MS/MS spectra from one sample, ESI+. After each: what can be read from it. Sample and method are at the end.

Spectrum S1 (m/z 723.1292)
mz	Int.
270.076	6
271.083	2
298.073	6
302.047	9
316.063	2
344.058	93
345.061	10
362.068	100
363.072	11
The ion at 362.068 would be the monomer if this is a proton-bound dimer. Candidate ion formulas, none certain: C33H27N2O17+, score 0.12. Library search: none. It comes off at 275 s.

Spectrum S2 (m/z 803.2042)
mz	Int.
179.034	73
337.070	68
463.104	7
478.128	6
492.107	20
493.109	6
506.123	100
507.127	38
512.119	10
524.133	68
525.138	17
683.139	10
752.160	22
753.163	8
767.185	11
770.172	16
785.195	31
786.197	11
Losses from the precursor: H2O to 785.195, 2 H2O to 767.185. No formula scored well. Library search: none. It comes off at 348 s.

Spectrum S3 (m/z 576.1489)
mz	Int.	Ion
243.065	100	C14H11O4+
244.068	36
255.065	22	C15H11O4+
270.076	62	C15H12NO4+
272.092	48	C15H14NO4+
273.073	21
282.076	31	C16H12NO4+
283.059	43	C16H11O5+
284.063	23
287.055	21	C15H11O6+
323.677	25
496.140	25	C29H22NO7+ (loss of CH4O4)
498.118	34	C28H20NO8+ (loss of C2H6O3)
512.133	38	C29H22NO8+ (loss of CH2O2 + H2O)
522.118	24	C30H20NO8+ (loss of 3 H2O)
540.128	84	C30H22NO9+ (loss of 2 H2O)
558.137	78	C30H24NO10+ (loss of H2O)
576.148	40	precursor
C30H26NO11+; most likely C30H25NO11 as [M+H]+. No structure assigned. Confidence 0.87. It comes off at 347 s.

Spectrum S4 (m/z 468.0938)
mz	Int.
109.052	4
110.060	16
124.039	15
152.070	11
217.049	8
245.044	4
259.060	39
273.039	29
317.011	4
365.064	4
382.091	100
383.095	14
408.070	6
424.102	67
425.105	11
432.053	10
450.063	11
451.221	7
Low-mass fragments fit 152.070 C8H10NO2+, 124.039 C6H6NO2+, 110.060 C6H8NO+. No formula scored well. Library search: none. It comes off at 297 s.

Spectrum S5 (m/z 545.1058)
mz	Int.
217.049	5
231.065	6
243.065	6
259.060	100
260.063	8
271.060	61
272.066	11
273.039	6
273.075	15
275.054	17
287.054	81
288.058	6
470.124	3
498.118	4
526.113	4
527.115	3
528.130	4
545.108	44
Candidate ion formulas, none certain: C21H25N2O13S+, score 0.16. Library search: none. It comes off at 329 s.

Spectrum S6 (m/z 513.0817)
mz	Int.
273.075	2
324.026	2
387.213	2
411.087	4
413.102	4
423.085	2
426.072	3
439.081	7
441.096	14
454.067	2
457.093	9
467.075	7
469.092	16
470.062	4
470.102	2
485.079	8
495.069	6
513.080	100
Losses from the precursor: CO2 to 469.092, C2H2O3 to 439.081. No formula scored well. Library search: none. It comes off at 327 s.

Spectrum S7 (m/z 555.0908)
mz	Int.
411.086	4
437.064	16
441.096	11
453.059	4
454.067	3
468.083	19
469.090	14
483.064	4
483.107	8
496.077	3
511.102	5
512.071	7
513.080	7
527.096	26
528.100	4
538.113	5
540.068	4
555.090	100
Losses from the precursor: CO to 527.096, C2H2O to 513.080, CO2 to 511.102, C3H2O3 to 469.090. Candidate ion formulas, none certain: C30H19O11+, score 0.65. Top candidate: [M+H]+ of C30H18O11. Assuming C30H19O11+: main product ions: 527.096 C29H19O10+, 513.080 C28H17O10+, 511.102 C29H19O9+, 483.107 C28H19O8+, 469.090 C27H17O8+, 441.096 C26H17O7+, 411.086 C25H15O6+. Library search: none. It comes off at 319 s.

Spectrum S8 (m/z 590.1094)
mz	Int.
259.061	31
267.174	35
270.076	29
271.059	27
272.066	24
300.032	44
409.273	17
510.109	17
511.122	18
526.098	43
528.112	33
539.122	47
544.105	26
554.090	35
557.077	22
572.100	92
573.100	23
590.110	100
Losses from the precursor: H2O to 572.100, 2 H2O to 554.090, CH2O2 to 544.105. No formula scored well. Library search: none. It comes off at 308 s.

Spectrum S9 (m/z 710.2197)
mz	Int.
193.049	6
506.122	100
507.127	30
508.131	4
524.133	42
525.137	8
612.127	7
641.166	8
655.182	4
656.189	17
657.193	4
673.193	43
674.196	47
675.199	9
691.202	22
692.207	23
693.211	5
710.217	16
Losses from the precursor: 3 H2O to 656.189. Candidate ion formulas, none certain: C31H37FN3O15+, score 0.64. Top candidate: [M+H]+ of C31H36FN3O15. Assuming C31H37FN3O15+: fragments: 692.207 C31H35FN3O14+, 674.196 C31H33FN3O13+, 656.189 C31H31FN3O12+, 193.049 C10H9O4+. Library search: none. It comes off at 349 s.

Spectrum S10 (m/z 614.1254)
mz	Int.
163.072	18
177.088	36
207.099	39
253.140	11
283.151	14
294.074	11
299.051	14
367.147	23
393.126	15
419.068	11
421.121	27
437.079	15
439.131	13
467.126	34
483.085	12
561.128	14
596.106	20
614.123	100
Composition C30H25NNaO12+; not identified further. Another ion of the same compound would help confirm this. It comes off at 292 s.

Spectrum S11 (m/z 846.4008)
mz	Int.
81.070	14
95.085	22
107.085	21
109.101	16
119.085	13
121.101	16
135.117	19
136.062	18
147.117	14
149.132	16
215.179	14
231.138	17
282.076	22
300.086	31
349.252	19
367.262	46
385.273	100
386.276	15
Low-mass fragments fit 149.132 C11H17+, 147.117 C11H15+, 136.062 C5H6N5+, 135.117 C10H15+, 121.101 C9H13+, 119.085 C9H11+, 109.101 C8H13+, 107.085 C8H11+, 95.085 C7H11+, 81.070 C6H9+. No formula scored well. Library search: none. It comes off at 296 s.

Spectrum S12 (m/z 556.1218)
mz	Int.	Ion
217.049	2
273.075	3
282.076	5	C16H12NO4+
306.075	100	C18H12NO4+
307.079	10
310.070	9	C17H12NO5+
311.077	3
322.070	7	C18H12NO5+
350.065	28	C19H12NO6+
351.069	3
466.129	2
484.139	3
494.122	3
510.117	12	C29H20NO8+ (loss of CH2O2)
512.133	3
528.128	4
538.110	10
556.121	47	precursor
Best ion formula, uncertain: C30H22NO10+. Another ion of the same compound would help confirm this. Confidence 0.75. It comes off at 276 s.

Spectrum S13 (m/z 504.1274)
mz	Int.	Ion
151.039	5	C8H7O3+
227.070	3
255.065	14	C15H11O4+
311.200	3
375.109	3
393.122	4
394.130	6
406.131	6
407.255	2
417.124	3
425.268	3
434.126	2
462.120	6
477.144	3
486.118	100	C27H20NO8+ (loss of H2O)
487.121	14
490.115	3
504.129	35	precursor
Best ion formula, uncertain: C27H22NO9+. Confidence 0.51. It comes off at 359 s.

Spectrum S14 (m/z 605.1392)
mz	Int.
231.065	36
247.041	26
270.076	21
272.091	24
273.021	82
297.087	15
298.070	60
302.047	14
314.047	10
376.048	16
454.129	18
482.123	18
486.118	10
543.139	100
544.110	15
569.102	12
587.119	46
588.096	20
Candidate ion formulas, none certain: C30H25N2O12+, score 0.23. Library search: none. It comes off at 276 s.

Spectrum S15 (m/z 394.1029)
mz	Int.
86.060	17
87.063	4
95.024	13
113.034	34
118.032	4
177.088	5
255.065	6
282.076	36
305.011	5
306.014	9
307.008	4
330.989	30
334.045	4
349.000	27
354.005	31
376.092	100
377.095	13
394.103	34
Losses from the precursor: H2O to 376.092. Candidate ion formulas, none certain: C20H16N3O6+, score 0.84. Top candidate: [M+H]+ of C20H15N3O6. Assuming C20H16N3O6+: main product ions: 376.092 C20H14N3O5+, 282.076 C16H12NO4+, 255.065 C15H11O4+, 113.034 C4H5N2O2+, 95.024 C4H3N2O+, 86.060 C4H8NO+. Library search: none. It comes off at 266 s.

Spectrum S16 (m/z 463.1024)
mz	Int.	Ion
85.065	21	C5H9O+
113.060	17	C6H9O2+
134.096	11
163.039	21	C9H7O3+
282.052	20	C16H10O5+•
283.059	18	C16H11O5+ (loss of C9H8O4)
295.060	85	C17H11O5+ (loss of C8H8O4)
399.086	12	C24H15O6+ (loss of CH2O2 + H2O)
408.261	15
417.096	100	C24H17O7+ (loss of CH2O2)
418.099	14
426.271	34
427.280	16
444.282	15
445.091	77	C25H17O8+ (loss of H2O)
445.292	17
446.094	11
463.102	26	precursor
Best ion formula, uncertain: C25H19O9+. Confidence 0.61. It comes off at 277 s.

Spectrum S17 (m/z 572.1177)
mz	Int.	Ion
175.075	15	C11H11O2+
199.075	6	C13H11O2+
203.070	14	C12H11O3+
231.065	27	C13H11O4+
247.060	14	C13H11O5+
255.065	28	C15H11O4+
257.044	6	C14H9O5+
272.091	15	C15H14NO4+
283.060	23	C16H11O5+
298.070	100	C16H12NO5+
299.074	10
510.118	7	C29H20NO8+ (loss of CH2O3)
511.314	15
528.128	26	C29H22NO9+ (loss of CO2)
535.151	17
536.155	10
553.115	11
554.103	20
Best ion formula, uncertain: C30H22NO11+. Confidence 0.61. It comes off at 299 s.

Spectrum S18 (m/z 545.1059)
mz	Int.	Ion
189.054	31	C11H9O3+
191.070	43	C11H11O3+
217.049	95	C12H9O4+
243.065	83	C14H11O4+
245.044	43	C13H9O5+
246.051	27	C13H10O5+•
255.065	25	C15H11O4+
257.044	49	C14H9O5+
272.068	28	C15H12O5+•
273.075	35	C15H13O5+
275.055	32	C14H11O6+
471.107	36	C27H19O8+ (loss of C2H2O3)
489.117	20	C27H21O9+ (loss of C2O2)
499.102	37	C28H19O9+ (loss of CH2O2)
508.148	100
526.158	53
527.095	38	C29H19O10+ (loss of H2O)
545.106	46	precursor
C29H21O11+; most likely C29H20O11 as [M+H]+. No structure assigned. Confidence 0.95. It comes off at 369 s.

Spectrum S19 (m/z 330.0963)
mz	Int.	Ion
109.103	2
163.072	3
193.049	2
238.086	2
266.081	10	C16H12NO3+ (loss of CH2O2 + H2O)
284.139	2
294.075	69	C17H12NO4+ (loss of 2 H2O)
295.079	7
311.072	2
312.086	100	C17H14NO5+ (loss of H2O)
313.090	10
315.049	7
316.056	2
330.097	51	precursor
C17H16NO6+; most likely C17H15NO6 as [M+H]+. No structure assigned. Confidence 0.85. It comes off at 265 s.

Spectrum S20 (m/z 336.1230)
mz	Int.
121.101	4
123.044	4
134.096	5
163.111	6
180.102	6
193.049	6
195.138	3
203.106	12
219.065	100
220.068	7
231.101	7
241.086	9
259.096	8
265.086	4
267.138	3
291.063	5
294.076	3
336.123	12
Low-mass fragments fit 134.096 C9H12N+. Candidate ion formulas, none certain: C20H18NO4+, score 0.35. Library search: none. It comes off at 267 s.

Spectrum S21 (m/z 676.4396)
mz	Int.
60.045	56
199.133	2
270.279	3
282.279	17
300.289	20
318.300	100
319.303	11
Low-mass fragments fit 60.045 C2H6NO+. Candidate ion formulas, none certain: C38H62NO9+, score 0.39. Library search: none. It comes off at 361 s.

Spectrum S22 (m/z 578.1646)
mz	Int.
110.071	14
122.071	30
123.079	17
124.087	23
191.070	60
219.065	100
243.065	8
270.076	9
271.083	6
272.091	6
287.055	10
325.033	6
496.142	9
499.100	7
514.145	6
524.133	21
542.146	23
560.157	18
Losses from the precursor: 3 H2O to 524.133. Low-mass fragments fit 124.087 C6H10N3+, 122.071 C6H8N3+, 110.071 C5H8N3+. No formula scored well. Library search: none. It comes off at 303 s.

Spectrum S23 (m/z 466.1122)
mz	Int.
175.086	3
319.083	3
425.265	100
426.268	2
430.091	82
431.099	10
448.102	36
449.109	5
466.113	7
Losses from the precursor: H2O to 448.102, 2 H2O to 430.091. No formula scored well. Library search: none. It comes off at 333 s.

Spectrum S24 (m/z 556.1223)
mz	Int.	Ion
421.122	5
449.120	4
450.094	4	C24H18O9+•
478.088	4	C25H18O10+•
479.098	20	C28H17NO7+•
482.126	6
494.123	5	C29H20NO7+ (loss of CH2O3)
495.091	7
496.099	5
510.112	11
512.134	6	C29H22NO8+ (loss of CO2)
520.100	10
521.132	9
523.089	23	C29H17NO9+•
524.093	4
538.111	44	C30H20NO9+ (loss of H2O)
539.119	11	C30H21NO9+•
556.120	100	precursor
Best ion formula, uncertain: C30H22NO10+. Confidence 0.83. It comes off at 337 s.

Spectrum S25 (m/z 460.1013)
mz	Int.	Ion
71.049	3
71.085	3
99.044	3
119.085	5
267.174	3
275.055	3
331.083	5
399.072	5
414.096	2
442.091	100	C25H16NO7+ (loss of H2O)
443.095	16
460.102	37	precursor
Best ion formula, uncertain: C25H18NO8+. Confidence 0.66. It comes off at 334 s.
Structure candidates for C25H17NO8 [M+H]+, most likely first: COc1cc2oc3c(O)c4c(c(O)c3c(=O)c2cc1O)-c1c(cc2cc[nH]c(=O)c2c1O)CC4 (in silico), p=0.10 | not listed, p=0.90

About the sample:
Species: Alternaria
Acquired on: Q Exactive
Study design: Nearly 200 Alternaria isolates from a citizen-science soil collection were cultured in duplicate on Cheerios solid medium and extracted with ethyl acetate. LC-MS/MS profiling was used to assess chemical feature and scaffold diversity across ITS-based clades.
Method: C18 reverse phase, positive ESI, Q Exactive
Material: fungal culture extract
Extract: ethyl acetate
Time: 3 weeks
Project: Chemical and Genetic Fungal Diversity
Accession: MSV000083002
